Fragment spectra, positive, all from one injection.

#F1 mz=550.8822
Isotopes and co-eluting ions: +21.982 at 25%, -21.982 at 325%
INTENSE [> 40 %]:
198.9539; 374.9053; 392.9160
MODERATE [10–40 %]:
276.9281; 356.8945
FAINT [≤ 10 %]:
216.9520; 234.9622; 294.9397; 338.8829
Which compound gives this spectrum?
Reads as inorganic or metal-containing ion. Elutes at 796 s. CE 40.

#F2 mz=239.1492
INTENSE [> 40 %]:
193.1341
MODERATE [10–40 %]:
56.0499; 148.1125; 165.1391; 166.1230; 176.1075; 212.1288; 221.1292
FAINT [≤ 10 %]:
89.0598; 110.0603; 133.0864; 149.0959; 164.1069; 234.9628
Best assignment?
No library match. No confident formula. Small ions: 166.1230 C10H16NO+, 165.1391 C10H17N2+, 110.0603 C6H8NO+, 89.0598 C4H9O2+, 56.0499 C3H6N+. The spectrum may be mixed. Elutes at 823 s. CE 40.

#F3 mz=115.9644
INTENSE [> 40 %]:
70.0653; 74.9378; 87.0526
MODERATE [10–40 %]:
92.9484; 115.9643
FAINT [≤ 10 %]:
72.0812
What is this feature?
Reads as inorganic or metal-containing ion. The spectrum may be mixed. Elutes at 822 s. CE 40.

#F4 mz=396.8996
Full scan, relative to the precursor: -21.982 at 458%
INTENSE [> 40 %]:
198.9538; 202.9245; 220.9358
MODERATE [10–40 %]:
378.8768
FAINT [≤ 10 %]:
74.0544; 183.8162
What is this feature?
Reads as inorganic or metal-containing ion. Elutes at 795 s. CE 40.

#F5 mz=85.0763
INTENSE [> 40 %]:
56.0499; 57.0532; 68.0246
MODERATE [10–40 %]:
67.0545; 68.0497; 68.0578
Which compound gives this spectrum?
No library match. No confident formula. Small ions: 68.0497 C4H6N+, 56.0499 C3H6N+. The spectrum may be mixed. Elutes at 819 s. CE 40.

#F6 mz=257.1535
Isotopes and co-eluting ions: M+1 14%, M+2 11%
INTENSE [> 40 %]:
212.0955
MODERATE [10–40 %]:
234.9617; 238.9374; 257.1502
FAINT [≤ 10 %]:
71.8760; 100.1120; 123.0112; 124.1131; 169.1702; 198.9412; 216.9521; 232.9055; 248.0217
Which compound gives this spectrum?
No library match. No confident formula. Neutral losses: C2H7N to 212.0955. Small ions: 100.1120 C6H14N+. Elutes at 786 s. CE 40.

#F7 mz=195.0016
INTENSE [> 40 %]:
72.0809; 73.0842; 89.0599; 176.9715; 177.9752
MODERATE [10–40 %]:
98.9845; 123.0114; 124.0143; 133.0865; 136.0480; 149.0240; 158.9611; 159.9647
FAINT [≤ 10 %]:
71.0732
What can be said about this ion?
Ion formula CH10NO6P2+; adduct and structure open. What was isolated is the M+1 isotope of that ion. The spectrum may be mixed. Elutes at 813 s. CE 40.

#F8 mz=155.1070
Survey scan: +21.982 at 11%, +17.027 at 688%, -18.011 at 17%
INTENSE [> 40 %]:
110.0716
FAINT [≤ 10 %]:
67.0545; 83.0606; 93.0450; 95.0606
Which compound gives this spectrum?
Ion formula C9H15O2+; adduct and structure open. This scan alone may not settle the call. Elutes at 786 s. CE 40.

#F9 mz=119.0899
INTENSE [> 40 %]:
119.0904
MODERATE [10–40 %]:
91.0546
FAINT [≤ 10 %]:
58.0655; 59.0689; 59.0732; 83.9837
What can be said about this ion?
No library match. No confident formula. Neutral losses: C2H4O2 to 59.0689. Elutes at 813 s. CE 40.

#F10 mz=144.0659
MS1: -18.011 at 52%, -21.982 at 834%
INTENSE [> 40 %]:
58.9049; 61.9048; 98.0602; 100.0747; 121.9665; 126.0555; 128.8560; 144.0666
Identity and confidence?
Ion formula C6H10NO3+; adduct and structure open. Elutes at 818 s. CE 40.

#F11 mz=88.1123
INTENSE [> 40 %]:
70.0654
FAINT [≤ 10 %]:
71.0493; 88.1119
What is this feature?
Ion formula probably C5H14N+. The spectrum may be mixed. Elutes at 800 s. CE 40.

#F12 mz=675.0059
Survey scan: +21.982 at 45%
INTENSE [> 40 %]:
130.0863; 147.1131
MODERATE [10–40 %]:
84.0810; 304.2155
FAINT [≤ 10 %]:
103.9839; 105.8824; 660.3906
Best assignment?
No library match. No confident formula. Small ions: 147.1131 C6H15N2O2+, 130.0863 C6H12NO2+, 84.0810 C5H10N+. Commonly read as 84.0810 (lysine or pipecolate immonium), though other structures fit. Elutes at 813 s. CE 40.

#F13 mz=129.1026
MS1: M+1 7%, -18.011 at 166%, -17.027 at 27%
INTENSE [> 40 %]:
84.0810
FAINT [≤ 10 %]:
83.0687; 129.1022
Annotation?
C6H13N2O+; most likely C6H12N2O as [M+H]+. No structure assigned. Elutes at 812 s. CE 40.
Annotated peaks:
  129.1022 precursor
  84.0810 C5H10N+
Ranked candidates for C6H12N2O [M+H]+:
  NC1CCCCNC1=O (0.43)
  Piperidine-2-carboxamide, NC(=O)C1CCCCN1 (0.06)
  5-(dimethylamino)pyrrolidin-2-one, CN(C)C1CCC(=O)N1 (0.05)
  something else (0.46)

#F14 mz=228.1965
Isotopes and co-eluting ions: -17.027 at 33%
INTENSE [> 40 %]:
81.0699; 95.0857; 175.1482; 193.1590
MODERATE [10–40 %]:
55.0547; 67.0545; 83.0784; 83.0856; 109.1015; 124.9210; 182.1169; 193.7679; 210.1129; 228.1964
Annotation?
C13H26NO2+; most likely C13H25NO2 as [M+H]+. No structure assigned. Elutes at 784 s. CE 40.
Annotated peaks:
  228.1964 precursor
  193.1590 C13H21O+
  175.1482 C13H19+
  109.1015 C8H13+
  95.0857 C7H11+
  83.0856 C6H11+
  81.0699 C6H9+
  67.0545 C5H7+
  55.0547 C4H7+

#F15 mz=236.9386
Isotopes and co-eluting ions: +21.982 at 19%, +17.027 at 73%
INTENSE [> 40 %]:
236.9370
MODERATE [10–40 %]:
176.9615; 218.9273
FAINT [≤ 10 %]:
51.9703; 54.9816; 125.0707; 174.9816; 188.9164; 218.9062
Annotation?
Reads as inorganic or metal-containing ion. Elutes at 802 s. CE 40.

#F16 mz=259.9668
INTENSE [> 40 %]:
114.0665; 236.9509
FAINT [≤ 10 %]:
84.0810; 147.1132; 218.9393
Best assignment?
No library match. No confident formula. The spectrum may be mixed. Elutes at 791 s. CE 40.

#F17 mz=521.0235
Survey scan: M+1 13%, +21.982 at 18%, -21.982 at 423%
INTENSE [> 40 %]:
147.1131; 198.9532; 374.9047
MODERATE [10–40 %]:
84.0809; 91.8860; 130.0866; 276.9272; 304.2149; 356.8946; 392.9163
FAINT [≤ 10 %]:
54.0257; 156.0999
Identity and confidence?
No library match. No confident formula. Small ions: 147.1131 C6H15N2O2+, 130.0866 C6H12NO2+, 84.0809 C5H10N+. Commonly read as 84.0809 (lysine or pipecolate immonium), though other structures fit. Elutes at 814 s. CE 40.

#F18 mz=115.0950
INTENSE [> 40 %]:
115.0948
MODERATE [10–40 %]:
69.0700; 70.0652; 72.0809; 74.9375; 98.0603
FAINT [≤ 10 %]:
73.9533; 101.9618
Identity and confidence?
C6H12NO+; most likely C6H11NO as [M+H]+. No structure assigned. What was isolated is the M+1 isotope of that ion. The spectrum may be mixed. Elutes at 797 s. CE 40.

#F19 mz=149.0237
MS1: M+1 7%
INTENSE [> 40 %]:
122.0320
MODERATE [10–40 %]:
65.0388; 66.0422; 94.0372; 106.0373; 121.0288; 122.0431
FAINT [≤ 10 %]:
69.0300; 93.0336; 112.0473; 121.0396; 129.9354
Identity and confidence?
Ion formula probably C8H5O3+. Some main peaks are unassigned, so the spectrum may be mixed. Elutes at 811 s. CE 40.

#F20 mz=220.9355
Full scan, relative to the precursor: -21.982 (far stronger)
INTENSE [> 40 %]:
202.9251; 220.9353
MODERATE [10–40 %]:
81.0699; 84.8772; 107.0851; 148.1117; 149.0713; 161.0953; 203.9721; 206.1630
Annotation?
Reads as inorganic or metal-containing ion. Elutes at 799 s. CE 40.

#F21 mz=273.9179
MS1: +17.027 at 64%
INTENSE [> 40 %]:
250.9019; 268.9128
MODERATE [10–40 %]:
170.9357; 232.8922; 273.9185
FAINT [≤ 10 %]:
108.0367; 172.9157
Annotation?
Reads as inorganic or metal-containing ion. Elutes at 814 s. CE 40.

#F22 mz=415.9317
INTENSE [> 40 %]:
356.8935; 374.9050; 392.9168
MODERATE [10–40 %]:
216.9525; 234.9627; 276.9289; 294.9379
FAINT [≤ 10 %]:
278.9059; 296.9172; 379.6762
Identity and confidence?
Reads as inorganic or metal-containing ion. Elutes at 801 s. CE 40.

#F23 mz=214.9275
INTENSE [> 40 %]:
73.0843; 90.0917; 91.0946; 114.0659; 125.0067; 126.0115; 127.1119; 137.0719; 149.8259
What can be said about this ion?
Ion formula CH6KO6P2+; adduct and structure open. Another ion of the same compound would help confirm this. The spectrum may be mixed. Elutes at 796 s. CE 40.

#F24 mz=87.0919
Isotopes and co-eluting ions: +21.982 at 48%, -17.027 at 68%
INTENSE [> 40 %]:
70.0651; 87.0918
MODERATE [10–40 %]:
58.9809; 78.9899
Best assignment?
C4H11N2+; most likely C4H10N2 as [M+H]+. No structure assigned. Elutes at 807 s. CE 40.
Annotated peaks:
  87.0918 precursor
  70.0651 C4H8N+
Ranked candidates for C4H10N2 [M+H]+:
  2-methylcyclopropane-1,1-diamine, CC1CC1(N)N (0.08)
  but-3-ene-2,2-diamine, C=CC(C)(N)N (0.05)
  but-3-ene-1,1-diamine, C=CCC(N)N (0.04)
  3-iminobutan-2-amine, CC(=N)C(C)N (0.04)
  something else (0.79)

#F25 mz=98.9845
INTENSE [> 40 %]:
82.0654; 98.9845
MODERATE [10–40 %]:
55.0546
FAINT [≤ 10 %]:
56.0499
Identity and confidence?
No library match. No confident formula. The spectrum may be mixed. Elutes at 819 s. CE 40.

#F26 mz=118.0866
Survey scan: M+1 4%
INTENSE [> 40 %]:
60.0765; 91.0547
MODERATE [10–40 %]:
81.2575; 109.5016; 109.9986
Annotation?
Ion formula C5H12NO2+; adduct and structure open. Some main peaks are unassigned, so the spectrum may be mixed. Elutes at 798 s. CE 40.

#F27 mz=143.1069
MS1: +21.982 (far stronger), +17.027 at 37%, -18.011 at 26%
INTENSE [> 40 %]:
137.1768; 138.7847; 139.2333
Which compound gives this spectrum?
Ion formula probably C8H15O2+. This scan alone may not settle the call. Elutes at 796 s. CE 40.

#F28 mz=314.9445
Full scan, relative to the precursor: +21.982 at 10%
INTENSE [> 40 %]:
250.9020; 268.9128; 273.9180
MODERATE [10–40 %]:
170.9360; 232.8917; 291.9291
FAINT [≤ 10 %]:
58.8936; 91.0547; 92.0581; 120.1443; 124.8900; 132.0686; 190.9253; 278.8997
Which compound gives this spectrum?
Reads as inorganic or metal-containing ion. Elutes at 799 s. CE 40.

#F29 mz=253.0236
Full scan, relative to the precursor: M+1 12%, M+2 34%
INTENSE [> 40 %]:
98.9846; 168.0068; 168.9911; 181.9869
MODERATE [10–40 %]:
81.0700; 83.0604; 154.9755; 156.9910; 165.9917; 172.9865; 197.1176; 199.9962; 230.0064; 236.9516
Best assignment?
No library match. No confident formula. Small ions: 83.0604 C4H7N2+. Elutes at 791 s. CE 40.

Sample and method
Instrument: Thermo Q Exactive HF-X Orbitrap
Method: positive ion data-dependent MS/MS
Run type: pooled QC
This injection: chromatography: HILIC; SeQuant ZIC- pHILIC (150 x 2.1mm,5um); material: Blood (serum)
Study: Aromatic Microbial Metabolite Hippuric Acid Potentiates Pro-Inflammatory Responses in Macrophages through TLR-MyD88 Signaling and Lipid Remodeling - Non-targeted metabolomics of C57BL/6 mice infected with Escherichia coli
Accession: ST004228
